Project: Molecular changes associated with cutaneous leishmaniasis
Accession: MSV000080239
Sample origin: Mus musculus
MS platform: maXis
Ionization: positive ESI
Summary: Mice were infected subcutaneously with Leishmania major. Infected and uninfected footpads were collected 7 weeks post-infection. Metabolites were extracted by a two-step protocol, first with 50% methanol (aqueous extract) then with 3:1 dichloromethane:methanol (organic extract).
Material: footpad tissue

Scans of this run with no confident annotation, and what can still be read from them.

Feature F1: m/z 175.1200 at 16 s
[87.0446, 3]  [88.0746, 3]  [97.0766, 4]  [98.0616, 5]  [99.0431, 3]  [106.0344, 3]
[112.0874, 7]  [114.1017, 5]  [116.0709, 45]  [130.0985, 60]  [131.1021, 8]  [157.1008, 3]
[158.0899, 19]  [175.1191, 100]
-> [M+H]+ of C6H14N4O2, probably Arginine, NC(N)=NCCCC(N)C(=O)O. Class: Carboxylic acids and derivatives. Estimated probability 0.88.
Peak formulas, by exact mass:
  175.1191 C6H15N4O2+ (precursor)
  130.0985 C5H12N3O+
  116.0709 C5H10NO2+ from *CCCC(N)C(=O)O
  114.1017 C5H12N3+
  112.0874 C5H10N3+
  98.0616 C5H8NO+
  97.0766 C5H9N2+
  87.0446 C4H7O2+
Candidates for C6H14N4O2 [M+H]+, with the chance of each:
  Arginine, NC(N)=NCCCC(N)C(=O)O, p=0.88
  other, p=0.12

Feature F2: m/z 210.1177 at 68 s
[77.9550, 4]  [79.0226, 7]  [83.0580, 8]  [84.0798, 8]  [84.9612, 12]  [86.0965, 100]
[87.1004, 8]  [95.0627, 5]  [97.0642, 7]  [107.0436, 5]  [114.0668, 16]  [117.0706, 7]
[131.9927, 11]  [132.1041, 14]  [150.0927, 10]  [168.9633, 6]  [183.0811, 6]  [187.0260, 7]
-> Small ions: 86.0965 C5H12N+. Commonly read as 86.0965 (leucine or isoleucine immonium), though other structures fit.

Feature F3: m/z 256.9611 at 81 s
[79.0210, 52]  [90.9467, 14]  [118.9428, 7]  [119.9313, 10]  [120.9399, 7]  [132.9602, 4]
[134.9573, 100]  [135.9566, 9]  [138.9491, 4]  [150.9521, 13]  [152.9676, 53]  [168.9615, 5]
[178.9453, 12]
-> Likely inorganic or metal-containing ion. Estimated probability 0.80.

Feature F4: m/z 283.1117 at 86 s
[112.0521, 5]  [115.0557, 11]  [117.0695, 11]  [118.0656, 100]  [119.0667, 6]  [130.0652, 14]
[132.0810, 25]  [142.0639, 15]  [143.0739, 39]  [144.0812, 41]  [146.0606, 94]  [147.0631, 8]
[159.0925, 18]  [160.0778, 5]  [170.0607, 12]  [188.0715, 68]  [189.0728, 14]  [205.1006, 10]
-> Small ions: 144.0812 C10H10N+, 118.0656 C8H8N+. Formula candidates: C13H19N2O3S+ 0.23.

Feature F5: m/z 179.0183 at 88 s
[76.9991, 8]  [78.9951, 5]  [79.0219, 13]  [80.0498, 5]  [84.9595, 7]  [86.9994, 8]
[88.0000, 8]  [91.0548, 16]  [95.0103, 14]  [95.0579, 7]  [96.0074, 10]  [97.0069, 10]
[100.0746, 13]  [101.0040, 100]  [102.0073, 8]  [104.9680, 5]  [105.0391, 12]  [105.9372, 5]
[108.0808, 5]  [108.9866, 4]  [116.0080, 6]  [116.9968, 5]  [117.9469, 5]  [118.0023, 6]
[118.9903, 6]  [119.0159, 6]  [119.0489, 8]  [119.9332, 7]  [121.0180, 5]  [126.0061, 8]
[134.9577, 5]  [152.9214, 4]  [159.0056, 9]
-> Tentative composition C4H12NaO2S2+. This spectrum alone may not be enough to confirm it. Estimated probability 0.68.
Peak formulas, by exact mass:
  116.9968 C2H6NaO2S+
  101.0040 C2H6NaOS+
  79.0219 C2H7OS+

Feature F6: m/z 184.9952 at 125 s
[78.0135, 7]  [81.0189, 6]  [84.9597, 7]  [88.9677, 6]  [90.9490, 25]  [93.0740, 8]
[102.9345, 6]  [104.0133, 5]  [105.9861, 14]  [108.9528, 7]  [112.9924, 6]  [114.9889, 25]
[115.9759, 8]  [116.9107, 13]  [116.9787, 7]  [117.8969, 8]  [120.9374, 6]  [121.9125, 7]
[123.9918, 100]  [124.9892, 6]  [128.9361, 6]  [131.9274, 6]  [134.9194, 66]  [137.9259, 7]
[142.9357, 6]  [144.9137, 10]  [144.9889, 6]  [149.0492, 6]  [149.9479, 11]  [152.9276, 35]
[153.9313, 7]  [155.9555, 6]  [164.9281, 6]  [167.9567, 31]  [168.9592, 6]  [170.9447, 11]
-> Likely inorganic or metal-containing ion. Estimated probability 0.80.

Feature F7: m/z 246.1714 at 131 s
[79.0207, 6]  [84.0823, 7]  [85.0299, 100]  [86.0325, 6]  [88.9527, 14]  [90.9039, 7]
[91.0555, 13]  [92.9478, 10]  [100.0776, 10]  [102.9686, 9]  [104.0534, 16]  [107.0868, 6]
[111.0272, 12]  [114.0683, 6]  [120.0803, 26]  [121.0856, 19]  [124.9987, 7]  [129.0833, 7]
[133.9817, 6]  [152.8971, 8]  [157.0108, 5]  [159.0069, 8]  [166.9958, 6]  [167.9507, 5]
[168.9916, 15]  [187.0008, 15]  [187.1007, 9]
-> Tentative composition C12H24NO4+. Estimated probability 0.84.
Peak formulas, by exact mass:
  121.0856 C5H13O3+
  120.0803 C8H10N+
  107.0868 C8H11+
  91.0555 C7H7+
  85.0299 C4H5O2+
  84.0823 C5H10N+

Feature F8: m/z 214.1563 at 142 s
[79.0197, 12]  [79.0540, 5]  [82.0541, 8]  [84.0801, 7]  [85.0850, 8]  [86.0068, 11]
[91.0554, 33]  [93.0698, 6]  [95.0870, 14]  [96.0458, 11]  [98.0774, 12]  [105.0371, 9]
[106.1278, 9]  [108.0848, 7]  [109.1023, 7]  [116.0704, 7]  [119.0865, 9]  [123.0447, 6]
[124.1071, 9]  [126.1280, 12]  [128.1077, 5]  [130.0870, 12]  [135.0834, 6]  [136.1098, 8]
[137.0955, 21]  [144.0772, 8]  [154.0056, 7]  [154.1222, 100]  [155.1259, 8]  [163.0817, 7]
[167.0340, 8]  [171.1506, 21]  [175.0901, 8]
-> Tentative composition C10H20N3O2+. This spectrum alone may not be enough to confirm it. Estimated probability 0.76.
Peak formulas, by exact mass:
  171.1506 C9H19N2O+
  154.1222 C9H16NO+
  144.0772 C5H10N3O2+
  137.0955 C9H13O+
  136.1098 C4H14N3O2+
  130.0870 C6H12NO2+
  128.1077 C7H14NO+
  126.1280 C8H16N+
  119.0865 C9H11+
  116.0704 C5H10NO2+
  109.1023 C8H13+
  96.0458 C5H6NO+
  95.0870 C7H11+
  93.0698 C7H9+
  91.0554 C7H7+
  84.0801 C5H10N+
  79.0540 C6H7+

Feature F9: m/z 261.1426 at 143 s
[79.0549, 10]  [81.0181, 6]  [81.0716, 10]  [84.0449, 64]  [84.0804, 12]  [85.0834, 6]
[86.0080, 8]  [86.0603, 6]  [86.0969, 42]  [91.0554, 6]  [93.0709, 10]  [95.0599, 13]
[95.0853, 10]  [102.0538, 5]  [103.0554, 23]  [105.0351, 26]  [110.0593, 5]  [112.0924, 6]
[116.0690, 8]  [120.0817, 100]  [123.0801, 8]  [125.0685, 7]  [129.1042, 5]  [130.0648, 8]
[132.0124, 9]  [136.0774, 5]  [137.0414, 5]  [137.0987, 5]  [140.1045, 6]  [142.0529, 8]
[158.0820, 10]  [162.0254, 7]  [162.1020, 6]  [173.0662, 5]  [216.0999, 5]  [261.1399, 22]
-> Small ions: 129.1042 C6H13N2O+, 120.0817 C8H10N+, 102.0538 C4H8NO2+, 93.0709 C7H9+, 86.0969 C5H12N+, 86.0603 C4H8NO+, 84.0804 C5H10N+, 84.0449 C4H6NO+, 81.0716 C6H9+, 79.0549 C6H7+. Commonly read as 120.0817 (phenylalanine immonium), 86.0969 (leucine or isoleucine immonium), 84.0449 (glutamate or glutamine fragment), though other structures fit.

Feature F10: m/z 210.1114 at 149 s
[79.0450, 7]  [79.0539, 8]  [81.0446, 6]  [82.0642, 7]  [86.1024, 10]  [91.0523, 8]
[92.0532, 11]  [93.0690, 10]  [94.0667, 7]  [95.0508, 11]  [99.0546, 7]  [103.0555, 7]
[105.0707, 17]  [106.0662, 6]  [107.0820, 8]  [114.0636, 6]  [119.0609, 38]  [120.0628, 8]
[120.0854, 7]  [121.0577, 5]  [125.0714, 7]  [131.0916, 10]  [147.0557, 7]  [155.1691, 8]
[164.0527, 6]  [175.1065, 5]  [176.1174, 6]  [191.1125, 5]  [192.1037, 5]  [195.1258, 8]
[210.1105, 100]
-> Ion formula C9H17NNaO3+; adduct and structure open. This ion alone may not settle the call.

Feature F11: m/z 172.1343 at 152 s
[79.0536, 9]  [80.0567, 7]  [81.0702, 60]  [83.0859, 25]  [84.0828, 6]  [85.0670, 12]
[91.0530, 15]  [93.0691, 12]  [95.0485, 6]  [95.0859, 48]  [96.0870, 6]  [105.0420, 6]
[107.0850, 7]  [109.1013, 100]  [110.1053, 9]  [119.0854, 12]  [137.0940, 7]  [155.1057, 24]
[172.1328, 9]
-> Ion formula C9H18NO2+; adduct and structure open. This scan alone may not settle the call. Estimated probability 0.98.
Peak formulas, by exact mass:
  172.1328 C9H18NO2+ (precursor)
  155.1057 C9H15O2+
  119.0854 C9H11+
  109.1013 C8H13+
  107.0850 C8H11+
  95.0859 C7H11+
  95.0485 C6H7O+
  93.0691 C7H9+
  91.0530 C7H7+
  83.0859 C6H11+
  81.0702 C6H9+
  79.0536 C6H7+

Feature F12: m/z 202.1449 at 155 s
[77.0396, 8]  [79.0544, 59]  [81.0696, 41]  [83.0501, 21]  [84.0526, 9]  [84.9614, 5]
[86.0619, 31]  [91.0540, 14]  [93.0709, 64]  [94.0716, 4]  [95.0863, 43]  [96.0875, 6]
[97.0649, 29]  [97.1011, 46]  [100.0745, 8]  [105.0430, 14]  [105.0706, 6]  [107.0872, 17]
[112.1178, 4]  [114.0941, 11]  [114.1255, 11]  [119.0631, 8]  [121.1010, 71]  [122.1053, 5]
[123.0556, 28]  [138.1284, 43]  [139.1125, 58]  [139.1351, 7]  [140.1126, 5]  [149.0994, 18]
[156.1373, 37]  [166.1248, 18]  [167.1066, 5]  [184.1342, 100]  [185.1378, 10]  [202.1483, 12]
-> C10H20NO3+; most likely C10H19NO3 as [M+H]+. No structure assigned. Class: Fatty Acyls. This scan alone may not settle the call. Estimated probability 0.93.
Peak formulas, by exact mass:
  184.1342 C10H18NO2+
  167.1066 C10H15O2+
  156.1373 C9H18NO+
  139.1125 C9H15O+
  138.1284 C9H16N+
  121.1010 C9H13+
  107.0872 C8H11+
  105.0706 C8H9+
  100.0745 C5H10NO+
  97.1011 C7H13+
  97.0649 C6H9O+
  95.0863 C7H11+
  93.0709 C7H9+
  91.0540 C7H7+
  83.0501 C5H7O+
  81.0696 C6H9+
  79.0544 C6H7+
  77.0396 C6H5+
Candidates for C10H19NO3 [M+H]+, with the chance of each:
  10-amino-10-oxodecanoic acid, NC(=O)CCCCCCCCC(=O)O, p=0.36
  other, p=0.64

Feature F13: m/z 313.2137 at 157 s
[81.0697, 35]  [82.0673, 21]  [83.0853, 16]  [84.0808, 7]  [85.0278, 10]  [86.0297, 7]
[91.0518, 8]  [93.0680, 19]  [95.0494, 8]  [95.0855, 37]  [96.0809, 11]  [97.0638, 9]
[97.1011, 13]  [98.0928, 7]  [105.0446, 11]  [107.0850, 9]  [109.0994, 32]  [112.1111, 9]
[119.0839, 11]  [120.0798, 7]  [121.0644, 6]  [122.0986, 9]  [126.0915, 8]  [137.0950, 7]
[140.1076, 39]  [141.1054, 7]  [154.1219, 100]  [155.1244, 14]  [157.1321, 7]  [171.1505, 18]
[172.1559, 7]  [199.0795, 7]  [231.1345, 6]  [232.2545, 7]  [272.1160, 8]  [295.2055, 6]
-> C16H29N2O4+; most likely C16H28N2O4 as [M+H]+. No structure assigned. Estimated probability 0.71.
Peak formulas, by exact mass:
  231.1345 C10H19N2O4+
  171.1505 C9H19N2O+
  154.1219 C9H16NO+
  140.1076 C8H14NO+
  137.0950 C9H13O+
  126.0915 C7H12NO+
  121.0644 C8H9O+
  120.0798 C8H10N+
  112.1111 C7H14N+
  107.0850 C8H11+
  105.0446 C6H5N2+
  97.1011 C7H13+
  97.0638 C6H9O+
  96.0809 C6H10N+
  95.0855 C7H11+
  95.0494 C6H7O+
  91.0518 C2H7N2O2+
  85.0278 C4H5O2+
  84.0808 C5H10N+
  83.0853 C6H11+
  81.0697 C6H9+
Candidates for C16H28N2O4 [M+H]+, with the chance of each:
  O=C(O)CC1(CNC(=O)NC2(CO)CCCC2)CCCCC1, p=0.21
  CCCC(N)(C(=O)NC(C(=O)OC)C(C)C)C1CCC(=O)C1, p=0.05
  other, p=0.74

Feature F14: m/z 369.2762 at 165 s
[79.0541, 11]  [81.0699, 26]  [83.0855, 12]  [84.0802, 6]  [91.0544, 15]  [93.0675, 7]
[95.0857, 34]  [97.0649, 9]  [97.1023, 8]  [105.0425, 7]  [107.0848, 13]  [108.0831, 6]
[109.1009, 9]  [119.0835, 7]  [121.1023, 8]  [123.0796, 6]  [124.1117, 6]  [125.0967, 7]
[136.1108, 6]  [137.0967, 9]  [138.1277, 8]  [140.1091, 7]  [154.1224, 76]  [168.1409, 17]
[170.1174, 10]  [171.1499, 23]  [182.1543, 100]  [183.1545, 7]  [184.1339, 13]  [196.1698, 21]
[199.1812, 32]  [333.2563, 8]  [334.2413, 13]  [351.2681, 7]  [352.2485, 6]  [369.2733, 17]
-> Tentative composition C20H37N2O4+. This scan alone may not settle the call. Estimated probability 0.67.
Peak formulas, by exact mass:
  369.2733 C20H37N2O4+ (precursor)
  352.2485 C20H34NO4+
  351.2681 C20H35N2O3+
  334.2413 C20H32NO3+
  333.2563 C20H33N2O2+
  199.1812 C11H23N2O+
  196.1698 C12H22NO+
  184.1339 C10H18NO2+
  182.1543 C11H20NO+
  171.1499 C9H19N2O+
  170.1174 C9H16NO2+
  154.1224 C9H16NO+
  138.1277 C9H16N+
  137.0967 C9H13O+
  136.1108 C9H14N+
  125.0967 C8H13O+
  124.1117 C8H14N+
  123.0796 C8H11O+
  121.1023 C9H13+
  109.1009 C8H13+
  107.0848 C8H11+
  97.1023 C7H13+
  97.0649 C6H9O+
  95.0857 C7H11+
  93.0675 C2H9N2O2+
  91.0544 C7H7+
  84.0802 C5H10N+
  83.0855 C6H11+
  81.0699 C6H9+
  79.0541 C6H7+
Candidates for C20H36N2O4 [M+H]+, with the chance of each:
  NCC1(CC(=O)OCCOC(=O)CC2(CN)CCCCC2)CCCCC1, p=0.24
  other, p=0.76

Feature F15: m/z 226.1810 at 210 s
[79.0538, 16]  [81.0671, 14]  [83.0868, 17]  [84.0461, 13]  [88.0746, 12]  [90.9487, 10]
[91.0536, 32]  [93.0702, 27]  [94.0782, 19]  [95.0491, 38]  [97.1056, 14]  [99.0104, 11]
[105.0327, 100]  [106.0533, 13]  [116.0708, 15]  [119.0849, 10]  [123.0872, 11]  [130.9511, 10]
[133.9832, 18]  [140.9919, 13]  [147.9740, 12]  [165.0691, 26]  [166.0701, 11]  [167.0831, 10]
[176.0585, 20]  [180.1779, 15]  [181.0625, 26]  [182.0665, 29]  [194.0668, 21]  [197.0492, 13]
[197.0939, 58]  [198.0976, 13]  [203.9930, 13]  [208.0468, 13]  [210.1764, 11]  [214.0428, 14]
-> Tentative composition C13H24NO2+. Some main peaks are unassigned, so the spectrum may be mixed.

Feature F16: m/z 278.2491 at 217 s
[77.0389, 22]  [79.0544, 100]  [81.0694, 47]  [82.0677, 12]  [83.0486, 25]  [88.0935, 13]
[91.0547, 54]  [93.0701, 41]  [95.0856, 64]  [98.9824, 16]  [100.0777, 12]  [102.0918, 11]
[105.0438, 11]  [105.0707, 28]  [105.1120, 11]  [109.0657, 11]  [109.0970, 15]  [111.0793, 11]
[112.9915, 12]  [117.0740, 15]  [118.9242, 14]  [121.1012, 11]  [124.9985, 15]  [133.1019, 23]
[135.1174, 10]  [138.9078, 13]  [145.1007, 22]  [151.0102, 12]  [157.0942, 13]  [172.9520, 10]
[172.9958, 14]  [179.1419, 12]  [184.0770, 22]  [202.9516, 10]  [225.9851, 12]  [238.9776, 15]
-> Tentative composition C18H32NO+. Estimated probability 0.90.
Peak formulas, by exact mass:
  179.1419 C12H19O+
  145.1007 C11H13+
  135.1174 C10H15+
  133.1019 C10H13+
  121.1012 C9H13+
  111.0793 C7H11O+
  109.0657 C7H9O+
  105.0707 C8H9+
  102.0918 C5H12NO+
  95.0856 C7H11+
  93.0701 C7H9+
  91.0547 C7H7+
  83.0486 C5H7O+
  81.0694 C6H9+
  79.0544 C6H7+
  77.0389 C6H5+
